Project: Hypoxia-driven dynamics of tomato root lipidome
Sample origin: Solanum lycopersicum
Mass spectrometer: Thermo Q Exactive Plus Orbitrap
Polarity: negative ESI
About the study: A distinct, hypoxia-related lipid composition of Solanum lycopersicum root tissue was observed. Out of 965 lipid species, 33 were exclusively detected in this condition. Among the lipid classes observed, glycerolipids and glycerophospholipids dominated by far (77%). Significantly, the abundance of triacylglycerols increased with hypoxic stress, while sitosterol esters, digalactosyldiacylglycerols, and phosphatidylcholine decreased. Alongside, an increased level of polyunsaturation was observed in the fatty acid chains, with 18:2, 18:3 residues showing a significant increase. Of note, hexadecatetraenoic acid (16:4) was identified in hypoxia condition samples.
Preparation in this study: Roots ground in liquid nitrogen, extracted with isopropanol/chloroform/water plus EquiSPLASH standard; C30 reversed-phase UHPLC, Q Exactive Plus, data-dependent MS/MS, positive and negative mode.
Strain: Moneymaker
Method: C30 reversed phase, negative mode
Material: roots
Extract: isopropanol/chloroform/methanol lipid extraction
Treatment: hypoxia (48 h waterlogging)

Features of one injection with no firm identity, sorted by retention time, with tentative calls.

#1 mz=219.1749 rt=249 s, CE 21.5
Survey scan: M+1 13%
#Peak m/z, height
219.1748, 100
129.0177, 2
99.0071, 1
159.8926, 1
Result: Tentative composition C15H23O-. This scan alone may not settle the call.

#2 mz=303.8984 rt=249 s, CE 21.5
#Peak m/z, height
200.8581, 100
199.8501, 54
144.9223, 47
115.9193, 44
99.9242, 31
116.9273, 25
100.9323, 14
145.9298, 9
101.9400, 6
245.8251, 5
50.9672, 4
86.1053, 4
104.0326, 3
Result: Likely inorganic or metal-containing ion.

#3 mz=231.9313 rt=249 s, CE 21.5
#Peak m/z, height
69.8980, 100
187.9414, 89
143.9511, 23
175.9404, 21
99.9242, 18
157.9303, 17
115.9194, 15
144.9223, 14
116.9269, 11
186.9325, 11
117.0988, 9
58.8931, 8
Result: Likely inorganic or metal-containing ion.

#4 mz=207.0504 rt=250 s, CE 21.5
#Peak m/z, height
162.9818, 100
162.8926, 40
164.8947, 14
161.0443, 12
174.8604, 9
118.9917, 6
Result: Likely inorganic or metal-containing ion. The spectrum may be mixed.

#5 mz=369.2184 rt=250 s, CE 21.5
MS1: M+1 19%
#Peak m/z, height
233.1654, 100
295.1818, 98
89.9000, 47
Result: Tentative composition C22H29N2O3-. This scan alone may not settle the call.
Fragment ions: 233.1654 C14H21N2O-; 295.1818 C19H23N2O- (loss of C3H6O2)

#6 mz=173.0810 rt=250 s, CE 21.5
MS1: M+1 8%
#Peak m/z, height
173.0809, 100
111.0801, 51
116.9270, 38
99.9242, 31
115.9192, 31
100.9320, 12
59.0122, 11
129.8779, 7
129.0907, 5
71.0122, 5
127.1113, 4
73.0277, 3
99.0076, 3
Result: Likely inorganic or metal-containing ion. This scan alone may not settle the call.

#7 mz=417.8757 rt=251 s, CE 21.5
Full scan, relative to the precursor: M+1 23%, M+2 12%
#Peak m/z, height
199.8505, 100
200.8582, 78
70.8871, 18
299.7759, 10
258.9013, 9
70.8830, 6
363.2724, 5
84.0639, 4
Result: Likely inorganic or metal-containing ion.

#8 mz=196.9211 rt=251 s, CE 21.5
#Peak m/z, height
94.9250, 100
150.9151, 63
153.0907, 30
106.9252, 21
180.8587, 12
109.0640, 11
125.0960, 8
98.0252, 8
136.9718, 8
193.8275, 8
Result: Likely inorganic or metal-containing ion.

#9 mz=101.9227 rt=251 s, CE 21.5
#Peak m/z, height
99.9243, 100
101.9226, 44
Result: Likely inorganic or metal-containing ion. The spectrum may be mixed.

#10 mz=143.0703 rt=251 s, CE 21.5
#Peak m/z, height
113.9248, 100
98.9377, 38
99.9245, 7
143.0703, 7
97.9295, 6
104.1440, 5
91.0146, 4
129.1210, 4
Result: Likely inorganic or metal-containing ion. The spectrum may be mixed.

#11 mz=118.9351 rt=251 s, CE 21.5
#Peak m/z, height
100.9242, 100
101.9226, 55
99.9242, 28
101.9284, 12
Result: Likely inorganic or metal-containing ion. This scan alone may not settle the call. The spectrum may be mixed.

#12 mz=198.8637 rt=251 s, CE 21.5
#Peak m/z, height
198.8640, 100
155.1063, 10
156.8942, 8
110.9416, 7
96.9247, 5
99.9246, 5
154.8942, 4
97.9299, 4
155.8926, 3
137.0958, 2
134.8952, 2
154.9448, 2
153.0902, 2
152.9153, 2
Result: Likely inorganic or metal-containing ion. The spectrum may be mixed.

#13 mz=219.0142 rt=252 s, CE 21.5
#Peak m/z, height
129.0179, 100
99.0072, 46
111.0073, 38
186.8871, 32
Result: Tentative composition C7H7O8-. This scan alone may not settle the call. The spectrum may be mixed.

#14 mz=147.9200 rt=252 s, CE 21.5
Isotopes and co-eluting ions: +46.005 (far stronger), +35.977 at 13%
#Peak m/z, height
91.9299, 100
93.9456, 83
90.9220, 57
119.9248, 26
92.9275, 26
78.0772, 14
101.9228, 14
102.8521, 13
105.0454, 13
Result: Likely inorganic or metal-containing ion.

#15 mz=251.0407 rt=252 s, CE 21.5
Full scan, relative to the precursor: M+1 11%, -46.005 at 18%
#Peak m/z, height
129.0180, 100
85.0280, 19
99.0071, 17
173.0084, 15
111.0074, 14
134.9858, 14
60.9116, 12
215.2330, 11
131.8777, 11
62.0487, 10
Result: Composition C8H11O9-; not identified further.

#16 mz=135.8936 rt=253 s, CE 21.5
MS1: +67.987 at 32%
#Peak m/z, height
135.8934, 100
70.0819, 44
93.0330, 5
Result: Likely inorganic or metal-containing ion. This scan alone may not settle the call.
